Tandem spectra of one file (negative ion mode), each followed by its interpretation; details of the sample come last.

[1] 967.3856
805.3320	100	C41H49N4O13- (C6H10O5 lost)
787.3217	60	C41H47N4O12- (C6H12O6 lost)
773.3051	33
134.0605	31
847.3427	29
806.3363	27
71.0127	25
89.0235	15
788.3240	14
101.0237	11
Assignment: Likely formula C47H60N4O18 ([M-H]-, ion C47H59N4O18-). (p = 0.86). Energy setting: 27.5.

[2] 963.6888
903.6672	100	C48H87N8O8- (C2H4O2 lost)
904.6704	26
83.0492	14
225.1610	9	C12H21N2O2-
451.3300	8
81.0335	6
Assignment: Tentatively O=C1CCCCC(=O)NCCCCCCNC(=O)CCCCC(=O)NCCCCCCNC(=O)CCCCC(=O)NCCCCCCNC(=O)CCCCC(=O)NCCCCCCN1 (C48H88N8O8, [M+CH3COO]-). (p = 0.68). Energy setting: 27.5.
Ranked candidates for C48H88N8O8 [M+CH3COO]-: O=C1CCCCC(=O)NCCCCCCNC(=O)CCCCC(=O)NCCCCCCNC(=O)CCCCC(=O)NCCCCCCNC(=O)CCCCC(=O)NCCCCCCN1, p=68%; something else, p=32%

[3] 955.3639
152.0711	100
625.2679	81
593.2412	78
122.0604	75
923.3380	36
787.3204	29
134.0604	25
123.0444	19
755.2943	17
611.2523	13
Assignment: Mass differences fit CH4O to 923.3380. Energy setting: 27.5.

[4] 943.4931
883.4720	100	C45H71O17- (C2H4O2 lost)
225.1133	98	C12H17O4-
207.1026	62	C12H15O3-
277.2179	53	C18H29O2-
243.1241	37	C12H19O5-
605.2467	31	C27H41O15-
884.4744	28
623.2568	27	C27H43O16-
181.1230	23	C11H17O2-
99.0078	21
Assignment: Best ion formula, uncertain: C47H75O19-. (p = 0.81). Energy setting: 27.5.

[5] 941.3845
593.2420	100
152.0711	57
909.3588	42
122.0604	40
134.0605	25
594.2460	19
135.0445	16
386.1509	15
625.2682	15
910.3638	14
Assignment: Mass differences fit CH4O to 909.3588. Energy setting: 27.5.

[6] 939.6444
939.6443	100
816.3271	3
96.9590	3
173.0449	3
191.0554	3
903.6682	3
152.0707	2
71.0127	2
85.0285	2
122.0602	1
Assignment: Mass differences fit HCl to 903.6682. Energy setting: 27.5.

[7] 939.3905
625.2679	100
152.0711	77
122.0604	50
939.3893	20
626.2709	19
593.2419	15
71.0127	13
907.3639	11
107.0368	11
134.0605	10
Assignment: Mass differences fit CH4O to 907.3639. Fragments with one fitting formula: 107.0368 C4H3N4-. Energy setting: 27.5.

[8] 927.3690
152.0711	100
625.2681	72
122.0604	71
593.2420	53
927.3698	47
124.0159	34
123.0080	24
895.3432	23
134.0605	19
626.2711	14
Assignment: Mass differences fit CH4O to 895.3432. Energy setting: 27.5.

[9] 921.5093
861.4872	100	C43H73O17- (C2H4O2 lost)
225.1133	61	C12H17O4-
255.2334	51	C16H31O2-
207.1026	42	C12H15O3-
243.1242	21	C12H19O5-
862.4893	20
605.2466	17	C27H41O15-
99.0078	17
181.1230	16	C11H17O2-
71.0127	12
Assignment: Best ion formula, uncertain: C45H77O19-. (p = 0.59). Energy setting: 27.5.

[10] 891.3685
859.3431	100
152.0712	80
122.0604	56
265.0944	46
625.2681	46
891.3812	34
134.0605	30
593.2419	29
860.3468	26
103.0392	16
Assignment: Mass differences fit CH4O to 859.3431. Energy setting: 27.5.

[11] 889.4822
171.1023	100	C9H15O3-
277.2178	58	C18H29O2-
397.1359	40	C15H25O12-
71.0127	16
379.1252	16	C15H23O11-
89.0234	12
101.0235	12
415.1464	8	C15H27O13-
113.0237	7
125.0237	6
Assignment: Best ion formula, uncertain: C44H73O18-. (p = 0.64). Energy setting: 27.5.

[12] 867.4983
171.1022	100	C9H15O3-
255.2333	67	C16H31O2-
397.1358	41	C15H25O12-
379.1253	22	C15H23O11-
295.2288	20	C18H31O3-
71.0127	18
89.0234	15
101.0235	15
293.2128	12	C18H29O3-
125.0237	9
Assignment: Best ion formula, uncertain: C42H75O18-. (p = 0.81). Energy setting: 27.5.

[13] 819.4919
289.1815	100	C18H25O3-
293.2128	84	C18H29O3-
61.9872	56
253.0932	17	C9H17O8-
195.1388	9	C12H19O2-
290.1851	8
109.0650	7
294.2162	7
275.2020	6	C18H27O2-
71.0127	6
Assignment: Best ion formula, uncertain: C45H71O13-. (p = 0.58). Energy setting: 27.5.

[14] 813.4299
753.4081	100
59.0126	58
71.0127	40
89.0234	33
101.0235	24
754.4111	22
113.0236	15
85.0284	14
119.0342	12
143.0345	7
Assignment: Ion formula C41H65O16-; adduct and structure open. Energy setting: 27.5.

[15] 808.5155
291.1972	100	C18H27O3-
277.2177	63	C18H29O2-
502.2951	37	C25H45NO7P-
165.1280	20	C11H17O-
247.2070	11	C17H27O-
292.2006	9
278.2210	6
503.2980	5
273.1868	5	C18H25O2-
78.9579	5
Assignment: Best ion formula, uncertain: C44H75NO10P-. (p = 0.51). Energy setting: 27.5.

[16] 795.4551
223.1340	100	C13H19O3-
293.2130	84	C18H29O3-
253.0935	23	C9H17O8-
459.2249	17	C22H35O10-
277.2179	17	C18H29O2-
59.0126	16
195.1390	14	C12H19O2-
205.1231	11	C13H17O2-
201.1131	9	C10H17O4-
71.0127	8
Assignment: Best ion formula, uncertain: C42H67O14-. (p = 0.63). Energy setting: 27.5.

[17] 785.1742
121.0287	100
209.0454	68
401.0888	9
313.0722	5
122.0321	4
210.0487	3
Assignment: Best ion formula, uncertain: C40H33O17-. Energy setting: 27.5.

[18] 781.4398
277.2178	100	C18H29O2-
225.1133	55	C12H17O4-
207.1025	22	C12H15O3-
721.4186	21	C39H61O12- (C2H4O2 lost)
59.0126	10
278.2214	10
181.1232	7	C11H17O2-
461.2044	7	C21H33O11-
99.0078	6
243.1240	6	C12H19O5-
Assignment: Best ion formula, uncertain: C41H65O14-. (p = 0.58). Energy setting: 27.5.

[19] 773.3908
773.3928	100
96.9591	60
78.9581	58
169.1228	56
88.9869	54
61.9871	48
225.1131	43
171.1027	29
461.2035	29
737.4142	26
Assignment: Mass differences fit HCl to 737.4142. Fragments with one fitting formula: 171.1027 C9H15O3-. Energy setting: 27.5.

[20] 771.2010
300.0282	100	C15H8O7-•
771.2003	84	C33H39O21- (precursor)
271.0253	62
301.0353	51	C15H9O7-
255.0303	32
151.0032	18
243.0300	12	C13H7O5-
178.9981	12
272.0300	8
299.0212	8
Assignment: [M-H]- of C33H40O21; a weak lead is CC1OC(OCC2OC(Oc3c(-c4ccc(O)c(O)c4)oc4cc(O)cc(O)c4c3=O)C(O)C(O)C2OC2OC(CO)C(O)C(O)C2O)C(O)C(O)C1O or something close to it. Class: Flavonoids. (p = 0.53). Energy setting: 27.5.
Ranked candidates for C33H40O21 [M-H]-: quercetin-3-O-glc-1-3-rham-1-6-glucoside, CC1OC(OCC2OC(Oc3c(-c4ccc(O)c(O)c4)oc4cc(O)cc(O)c4c3=O)C(O)C(O)C2O)C(O)C(OC2OC(CO)C(O)C(O)C2O)C1O, p=19%; Peruvianoside III, CC1OC(OCC2OC(Oc3c(-c4ccc(O)c(O)c4)oc4cc(O)cc(O)c4c3=O)C(OC3OC(CO)C(O)C(O)C3O)C(O)C2O)C(O)C(O)C1O, p=17%; Quercetin 3-(2G-rhamnosylgentiobioside), CC1OC(OC2C(Oc3c(-c4ccc(O)c(O)c4)oc4cc(O)cc(O)c4c3=O)OC(COC3OC(CO)C(O)C(O)C3O)C(O)C2O)C(O)C(O)C1O, p=7%; CC1OC(OCC2OC(Oc3c(-c4ccc(O)c(O)c4)oc4cc(O)cc(O)c4c3=O)C(O)C(O)C2OC2OC(CO)C(O)C(O)C2O)C(O)C(O)C1O, p=3%; something else, p=54%

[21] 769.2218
769.2211	100	C34H41O20- (precursor)
299.0202	80
314.0439	73	C16H10O7-•
271.0253	43
243.0301	34	C13H7O5-
315.0508	30	C16H11O7-
300.0268	20
255.0302	15
285.0411	9	C15H9O6-
227.0349	8	C13H7O4-
Assignment: [M-H]- of C34H42O20; a weak lead is COc1cc(-c2oc3cc(O)cc(O)c3c(=O)c2OC2OC(COC3OC(C)C(O)C(O)C3O)C(OC3OC(C)C(O)C(O)C3O)C(O)C2O)ccc1O or something close to it. (p = 0.52). Energy setting: 27.5.
Ranked candidates for C34H42O20 [M-H]-: Typhaneoside, COc1cc(-c2oc3cc(O)cc(O)c3c(=O)c2OC2OC(COC3OC(C)C(O)C(O)C3O)C(O)C(O)C2OC2OC(C)C(O)C(O)C2O)ccc1O, p=30%; COc1cc(-c2oc3cc(O)cc(O)c3c(=O)c2OC2OC(COC3OC(C)C(O)C(O)C3OC3OC(C)C(O)C(O)C3O)C(O)C(O)C2O)ccc1O, p=8%; COc1cc(-c2c(OC3OC(COC4OC(C)C(O)C(O)C4O)C(O)C(O)C3OC3OC(C)C(O)C(O)C3O)oc3c(O)cc(O)cc3c2=O)ccc1O, p=8%; COc1cc(-c2oc3cc(O)cc(O)c3c(=O)c2OC2OC(COC3OC(C)C(O)C(O)C3O)C(OC3OC(C)C(O)C(O)C3O)C(O)C2O)ccc1O, p=6%; COc1cc(-c2oc3cc(O)cc(O)c3c(=O)c2OC2(C3OC(C)C(O)C(O)C3O)OC(COC3OC(C)C(O)C(O)C3O)C(O)C(O)C2O)ccc1O, p=6%; something else, p=42%

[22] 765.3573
307.1922	100	C18H27O4-
289.1815	100	C18H25O3-
397.1359	78	C15H25O12-
415.1464	56	C15H27O13-
59.0127	42
209.1181	40	C12H17O3-
71.0127	37
89.0234	29
101.0235	27
61.9872	21
Assignment: Best ion formula, uncertain: C35H57O18-. (p = 0.63). Energy setting: 27.5.

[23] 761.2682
197.0453	100	C9H9O5-
599.2142	89	C31H35O12- (C6H10O5 lost)
182.0216	87	C8H6O5-•
166.9981	29
239.0562	27	C11H11O6-
375.1093	21	C19H19O8-
123.0081	21
138.0316	20
211.0608	18	C10H11O5-
181.0140	17	C8H5O5-
Assignment: Best ion formula, uncertain: C37H45O17-. (p = 0.58). Energy setting: 27.5.

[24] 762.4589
255.2334	100	C16H31O2-
239.1291	62	C13H19O4-
225.1132	61	C12H17O4-
207.1024	46	C12H15O3-
688.4202	45	C35H63NO10P- (C3H6O2 lost)
702.4372	35	C36H65NO10P- (C2H4O2 lost)
78.9579	32
59.0127	21
181.1230	17	C11H17O2-
195.1386	16	C12H19O2-
Assignment: Tentatively the lipid PC 28:3;O2 (C36H66NO10P, [M+CH3COO]-). (p = 0.58). Energy setting: 27.5.

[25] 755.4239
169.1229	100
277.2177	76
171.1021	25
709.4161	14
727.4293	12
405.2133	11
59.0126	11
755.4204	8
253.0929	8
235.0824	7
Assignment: Tentative formulas, best first: C40H59N4O10- (score 0.20, explains 85%). Mass differences fit CO to 727.4293. Energy setting: 27.5.

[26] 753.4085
753.4083	100	C39H61O14- (precursor)
197.1182	79	C11H17O3-
293.2133	11	C18H29O3-
209.1183	7	C12H17O3-
71.0127	6
179.1076	6	C11H15O2-
59.0127	5
241.1083	5	C12H17O5-
198.1219	5
69.0335	4
Assignment: Best ion formula, uncertain: C39H61O14-. (p = 0.56). Energy setting: 27.5.

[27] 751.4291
751.4288	100	C40H63O13- (precursor)
195.1389	74	C12H19O2-
96.9591	38
293.2129	24	C18H29O3-
177.1282	12	C12H17O-
59.0127	8
239.1293	6	C13H19O4-
71.0128	5
101.0237	4	C4H5O3-
253.0929	4	C9H17O8-
Assignment: Best ion formula, uncertain: C40H63O13-. (p = 0.63). Energy setting: 27.5.

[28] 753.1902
300.0282	100	C15H8O7-•
271.0254	57
609.1476	35	C27H29O16- (C6H8O4 lost)
255.0303	28
651.1583	19	C29H31O17- (C4H6O3 lost)
753.1893	15	C33H37O20- (precursor)
301.0334	11
243.0301	9	C13H7O5-
272.0302	6
691.1875	6	C32H35O17- (CH2O3 lost)
Assignment: [M-H]- of C33H38O20; a weak lead is CC1OC(OC2C(Oc3c(-c4ccc(O)c(O)c4)oc4cc(O)cc(O)c4c3=O)OC(COC(=O)CC(C)(O)CC(=O)O)C(O)C2O)C(O)C(O)C1O or something close to it. (p = 0.53). Energy setting: 27.5.
Ranked candidates for C33H38O20 [M-H]-: CC1OC(OC2C(Oc3c(-c4ccc(O)c(O)c4)oc4cc(O)cc(O)c4c3=O)OC(COC(=O)CC(C)(O)CC(=O)O)C(O)C2O)C(O)C(O)C1O, p=21%; something else, p=79%

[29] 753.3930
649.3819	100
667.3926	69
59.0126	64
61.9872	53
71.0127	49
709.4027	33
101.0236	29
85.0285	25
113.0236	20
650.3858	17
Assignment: Mass differences fit CO2 to 709.4027, C3H2O3 to 667.3926. Energy setting: 27.5.

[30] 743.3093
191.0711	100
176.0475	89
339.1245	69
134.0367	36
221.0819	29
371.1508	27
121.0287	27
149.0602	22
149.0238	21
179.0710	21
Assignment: Tentative formulas, best first: C43H43N4O8- (score 0.10, explains 100%). Energy setting: 27.5.

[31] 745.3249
175.0397	100
205.0869	90
190.0633	83
551.2300	62
179.0710	47
164.0474	24	C7H6N3O2-
191.0706	24
179.0349	23	C9H7O4-
369.1351	21
745.3251	21	C36H45N10O6S- (precursor)
Assignment: Best ion formula, uncertain: C36H45N10O6S-. (p = 0.61). Energy setting: 27.5.

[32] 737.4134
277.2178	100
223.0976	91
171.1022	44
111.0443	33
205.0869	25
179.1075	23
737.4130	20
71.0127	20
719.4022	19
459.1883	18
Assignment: Tentative formulas, best first: C40H57N4O9- (score 0.19, explains 100%). Energy setting: 27.5.

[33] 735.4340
223.1339	100	C13H19O3-
293.2129	81	C18H29O3-
253.0932	18	C9H17O8-
195.1388	16	C12H19O2-
459.2246	12	C22H35O10-
205.1232	9	C13H17O2-
294.2160	8
224.1373	6
59.0126	5
275.2019	5	C18H27O2-
Assignment: Best ion formula, uncertain: C40H63O12-. (p = 0.51). Energy setting: 27.5.

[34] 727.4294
727.4290	100	C38H63O13- (precursor)
171.1023	85	C9H15O3-
59.0126	35
169.1230	32	C10H17O2-
277.2179	31	C18H29O2-
253.0932	4	C9H17O8-
71.0127	4
151.1124	4	C10H15O-
172.1057	4
213.1132	4	C11H17O4-
Assignment: Likely formula C38H64O13 ([M-H]-, ion C38H63O13-). (p = 0.78). Energy setting: 27.5.

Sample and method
Species named by the depositors: Musa balbisiana
Instrument: Q Exactive
Title: Reference metabolome of Musa balbisiana, several tissues, redundant spectra removed
